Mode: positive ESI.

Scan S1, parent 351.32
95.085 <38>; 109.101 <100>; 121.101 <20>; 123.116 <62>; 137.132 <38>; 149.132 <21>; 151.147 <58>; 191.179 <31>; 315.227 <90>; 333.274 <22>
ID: Low-mass fragments fit 151.147 C11H19+, 149.132 C11H17+, 137.132 C10H17+, 123.116 C9H15+, 121.101 C9H13+, 109.101 C8H13+, 95.085 C7H11+. No confident formula. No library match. RT = 1073 s

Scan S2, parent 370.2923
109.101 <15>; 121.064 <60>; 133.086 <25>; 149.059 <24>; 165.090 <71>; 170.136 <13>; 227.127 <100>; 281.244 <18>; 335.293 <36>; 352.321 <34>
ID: Low-mass fragments fit 133.086 C6H13O3+, 121.064 C8H9O+, 109.101 C8H13+. No confident formula. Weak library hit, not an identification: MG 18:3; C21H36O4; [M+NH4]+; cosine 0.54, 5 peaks. RT = 1063 s

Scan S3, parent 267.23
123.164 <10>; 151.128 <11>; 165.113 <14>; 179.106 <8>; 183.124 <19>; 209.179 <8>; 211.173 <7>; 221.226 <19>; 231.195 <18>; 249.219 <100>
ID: Low-mass fragments fit 165.113 C8H13N4+. No confident formula. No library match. RT = 1001 s

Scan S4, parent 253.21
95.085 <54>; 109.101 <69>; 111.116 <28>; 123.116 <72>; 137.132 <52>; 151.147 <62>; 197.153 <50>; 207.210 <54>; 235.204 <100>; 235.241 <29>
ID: No confident formula. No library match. RT = 1021 s

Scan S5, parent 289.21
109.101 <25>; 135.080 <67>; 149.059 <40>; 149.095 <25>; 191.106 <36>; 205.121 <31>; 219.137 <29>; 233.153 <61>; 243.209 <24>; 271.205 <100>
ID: Low-mass fragments fit 109.101 C8H13+. No confident formula. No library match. RT = 993 s

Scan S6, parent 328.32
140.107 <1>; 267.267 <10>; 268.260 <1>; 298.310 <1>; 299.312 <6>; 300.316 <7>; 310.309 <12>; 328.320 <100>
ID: No confident formula. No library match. RT = 1141 s

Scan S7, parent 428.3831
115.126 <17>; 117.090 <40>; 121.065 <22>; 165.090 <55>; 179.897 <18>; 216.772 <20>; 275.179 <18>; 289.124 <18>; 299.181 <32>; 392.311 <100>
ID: Low-mass fragments fit 165.090 C10H13O2+, 121.065 C8H9O+. No confident formula. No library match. RT = 1139 s

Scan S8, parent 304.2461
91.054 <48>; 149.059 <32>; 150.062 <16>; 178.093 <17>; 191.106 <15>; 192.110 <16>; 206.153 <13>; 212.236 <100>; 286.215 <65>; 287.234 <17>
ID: Low-mass fragments fit 91.054 C7H7+. No confident formula. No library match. RT = 1079 s

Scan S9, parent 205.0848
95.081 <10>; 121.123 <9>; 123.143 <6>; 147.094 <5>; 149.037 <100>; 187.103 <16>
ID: No confident formula. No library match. RT = 1091 s

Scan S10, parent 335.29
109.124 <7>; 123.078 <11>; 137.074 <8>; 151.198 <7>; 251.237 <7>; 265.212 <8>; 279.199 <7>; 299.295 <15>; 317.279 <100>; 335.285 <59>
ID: No confident formula. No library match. RT = 1129 s

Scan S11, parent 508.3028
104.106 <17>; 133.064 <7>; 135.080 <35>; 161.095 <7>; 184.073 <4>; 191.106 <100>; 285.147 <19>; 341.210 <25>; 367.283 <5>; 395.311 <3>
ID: Low-mass fragments fit 135.080 C9H11O+, 104.106 C5H14NO+. No confident formula. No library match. RT = 1155 s

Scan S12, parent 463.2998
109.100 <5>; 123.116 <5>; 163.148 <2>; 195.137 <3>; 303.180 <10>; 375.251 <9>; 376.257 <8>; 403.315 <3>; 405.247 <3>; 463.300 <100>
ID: Low-mass fragments fit 163.148 C12H19+, 123.116 C9H15+, 109.100 C8H13+. No confident formula. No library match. RT = 954 s

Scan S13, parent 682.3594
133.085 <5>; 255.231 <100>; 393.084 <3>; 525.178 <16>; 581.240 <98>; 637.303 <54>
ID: No confident formula. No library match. RT = 1096 s

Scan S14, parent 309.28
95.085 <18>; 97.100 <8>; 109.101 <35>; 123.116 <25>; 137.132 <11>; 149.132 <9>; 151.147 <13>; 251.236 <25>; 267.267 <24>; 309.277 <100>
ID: Low-mass fragments fit 151.147 C11H19+, 137.132 C10H17+, 123.116 C9H15+, 109.101 C8H13+, 97.100 C7H13+, 95.085 C7H11+. No confident formula. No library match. RT = 1117 s

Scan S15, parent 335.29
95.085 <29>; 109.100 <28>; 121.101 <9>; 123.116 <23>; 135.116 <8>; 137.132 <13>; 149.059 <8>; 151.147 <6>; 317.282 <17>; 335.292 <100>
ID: Low-mass fragments fit 135.116 C10H15+, 123.116 C9H15+, 121.101 C9H13+, 109.100 C8H13+, 95.085 C7H11+. No confident formula. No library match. RT = 996 s

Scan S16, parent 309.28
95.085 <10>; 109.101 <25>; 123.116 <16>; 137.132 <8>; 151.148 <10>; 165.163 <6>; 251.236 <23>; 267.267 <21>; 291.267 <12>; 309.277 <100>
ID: Low-mass fragments fit 165.163 C12H21+, 151.148 C11H19+, 137.132 C10H17+, 123.116 C9H15+, 109.101 C8H13+, 95.085 C7H11+. No confident formula. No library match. RT = 1050 s

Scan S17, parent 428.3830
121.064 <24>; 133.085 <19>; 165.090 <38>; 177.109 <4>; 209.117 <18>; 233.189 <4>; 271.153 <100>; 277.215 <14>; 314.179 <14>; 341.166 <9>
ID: Low-mass fragments fit 133.085 C6H13O3+, 121.064 C8H9O+. No confident formula. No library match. RT = 952 s

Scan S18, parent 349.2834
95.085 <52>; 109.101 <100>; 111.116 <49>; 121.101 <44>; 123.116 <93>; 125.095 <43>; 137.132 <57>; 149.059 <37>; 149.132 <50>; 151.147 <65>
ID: Low-mass fragments fit 151.147 C11H19+, 149.132 C11H17+, 137.132 C10H17+, 125.095 C8H13O+, 123.116 C9H15+, 121.101 C9H13+, 111.116 C8H15+, 109.101 C8H13+, 95.085 C7H11+. No confident formula. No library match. RT = 1092 s

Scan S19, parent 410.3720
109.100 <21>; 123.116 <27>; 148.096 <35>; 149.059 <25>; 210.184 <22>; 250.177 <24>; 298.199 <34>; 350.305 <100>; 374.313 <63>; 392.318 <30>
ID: Low-mass fragments fit 148.096 C6H14NO3+, 123.116 C9H15+, 109.100 C8H13+. No confident formula. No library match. RT = 997 s

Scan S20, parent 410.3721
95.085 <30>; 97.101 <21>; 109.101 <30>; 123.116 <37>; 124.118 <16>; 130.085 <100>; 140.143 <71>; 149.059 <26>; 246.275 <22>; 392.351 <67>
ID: Low-mass fragments fit 140.143 C9H18N+, 130.085 C6H12NO2+, 123.116 C9H15+, 109.101 C8H13+, 97.101 C7H13+, 95.085 C7H11+. No confident formula. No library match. RT = 1123 s

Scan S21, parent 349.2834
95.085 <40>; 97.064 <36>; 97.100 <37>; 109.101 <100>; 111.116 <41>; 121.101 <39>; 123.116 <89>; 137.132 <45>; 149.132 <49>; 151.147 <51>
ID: Low-mass fragments fit 151.147 C11H19+, 149.132 C11H17+, 137.132 C10H17+, 123.116 C9H15+, 121.101 C9H13+, 111.116 C8H15+, 109.101 C8H13+, 97.100 C7H13+, 97.064 C6H9O+, 95.085 C7H11+. No confident formula. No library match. RT = 966 s

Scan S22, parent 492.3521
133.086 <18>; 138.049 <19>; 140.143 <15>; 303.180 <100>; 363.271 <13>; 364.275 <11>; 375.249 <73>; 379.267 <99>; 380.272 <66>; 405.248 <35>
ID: Low-mass fragments fit 140.143 C9H18N+, 133.086 C6H13O3+. No confident formula. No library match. RT = 956 s

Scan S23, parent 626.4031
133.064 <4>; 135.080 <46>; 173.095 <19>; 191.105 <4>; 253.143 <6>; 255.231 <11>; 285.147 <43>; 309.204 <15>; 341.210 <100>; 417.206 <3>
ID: Low-mass fragments fit 135.080 C9H11O+. No confident formula. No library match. RT = 1118 s

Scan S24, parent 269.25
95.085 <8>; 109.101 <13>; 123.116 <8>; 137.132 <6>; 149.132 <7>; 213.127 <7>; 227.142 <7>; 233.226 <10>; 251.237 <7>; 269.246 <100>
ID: No confident formula. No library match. RT = 1014 s

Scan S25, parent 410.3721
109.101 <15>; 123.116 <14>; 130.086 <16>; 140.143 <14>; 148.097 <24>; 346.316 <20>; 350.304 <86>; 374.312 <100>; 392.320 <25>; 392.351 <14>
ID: Low-mass fragments fit 148.097 C6H14NO3+, 140.143 C9H18N+, 130.086 C6H12NO2+, 123.116 C9H15+, 109.101 C8H13+. No confident formula. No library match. RT = 1053 s

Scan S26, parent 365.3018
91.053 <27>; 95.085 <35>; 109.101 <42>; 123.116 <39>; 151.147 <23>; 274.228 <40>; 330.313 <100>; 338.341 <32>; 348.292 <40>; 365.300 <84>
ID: Low-mass fragments fit 123.116 C9H15+, 109.101 C8H13+, 95.085 C7H11+, 91.053 C7H7+. No confident formula. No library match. RT = 989 s

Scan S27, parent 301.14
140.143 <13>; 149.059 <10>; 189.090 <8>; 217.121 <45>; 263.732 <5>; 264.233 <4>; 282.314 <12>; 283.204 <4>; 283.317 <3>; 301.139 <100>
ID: Low-mass fragments fit 140.143 C9H18N+. No confident formula. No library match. RT = 1012 s

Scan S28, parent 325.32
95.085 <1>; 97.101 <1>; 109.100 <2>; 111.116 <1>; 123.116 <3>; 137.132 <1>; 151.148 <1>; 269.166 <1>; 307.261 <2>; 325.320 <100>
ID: Low-mass fragments fit 151.148 C11H19+, 137.132 C10H17+, 123.116 C9H15+, 111.116 C8H15+, 109.100 C8H13+, 97.101 C7H13+, 95.085 C7H11+. No confident formula. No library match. RT = 1133 s

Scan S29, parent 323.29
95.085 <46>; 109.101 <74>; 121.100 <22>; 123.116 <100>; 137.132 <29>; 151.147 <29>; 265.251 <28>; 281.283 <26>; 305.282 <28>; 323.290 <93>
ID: Low-mass fragments fit 123.116 C9H15+, 121.100 C9H13+, 109.101 C8H13+, 95.085 C7H11+. No confident formula. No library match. RT = 1147 s

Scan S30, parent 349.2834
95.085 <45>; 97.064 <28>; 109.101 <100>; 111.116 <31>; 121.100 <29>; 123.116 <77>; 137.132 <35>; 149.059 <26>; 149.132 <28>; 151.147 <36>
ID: Low-mass fragments fit 151.147 C11H19+, 149.132 C11H17+, 137.132 C10H17+, 123.116 C9H15+, 121.100 C9H13+, 111.116 C8H15+, 109.101 C8H13+, 97.064 C6H9O+, 95.085 C7H11+. No confident formula. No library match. RT = 1026 s

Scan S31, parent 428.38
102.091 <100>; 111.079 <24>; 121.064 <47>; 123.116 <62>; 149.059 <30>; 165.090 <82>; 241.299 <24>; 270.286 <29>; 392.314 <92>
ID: Low-mass fragments fit 123.116 C9H15+, 121.064 C8H9O+, 102.091 C5H12NO+. No confident formula. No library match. RT = 1048 s

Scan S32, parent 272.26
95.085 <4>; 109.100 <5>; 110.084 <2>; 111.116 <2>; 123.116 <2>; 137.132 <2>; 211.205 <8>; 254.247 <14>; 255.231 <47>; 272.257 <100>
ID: No confident formula. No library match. RT = 1084 s

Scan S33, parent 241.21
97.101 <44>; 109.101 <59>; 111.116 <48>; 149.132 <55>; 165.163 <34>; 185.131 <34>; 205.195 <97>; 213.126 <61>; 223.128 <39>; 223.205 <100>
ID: No confident formula. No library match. RT = 1047 s

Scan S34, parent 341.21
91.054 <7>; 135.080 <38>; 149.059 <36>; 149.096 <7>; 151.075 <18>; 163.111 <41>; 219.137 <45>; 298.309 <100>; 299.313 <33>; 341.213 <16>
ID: Low-mass fragments fit 163.111 C11H15O+, 149.096 C10H13O+, 135.080 C9H11O+, 91.054 C7H7+. No confident formula. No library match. RT = 1034 s

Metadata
Organism or sample type: Homo sapiens
Mass spectrometer: LTQ Orbitrap Velos
Study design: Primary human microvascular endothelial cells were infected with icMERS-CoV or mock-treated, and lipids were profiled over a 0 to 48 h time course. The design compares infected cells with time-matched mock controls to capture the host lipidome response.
Extract: MPLEx chloroform phase (lipids)
Time: 0 h
Treatment: mock infection
Method: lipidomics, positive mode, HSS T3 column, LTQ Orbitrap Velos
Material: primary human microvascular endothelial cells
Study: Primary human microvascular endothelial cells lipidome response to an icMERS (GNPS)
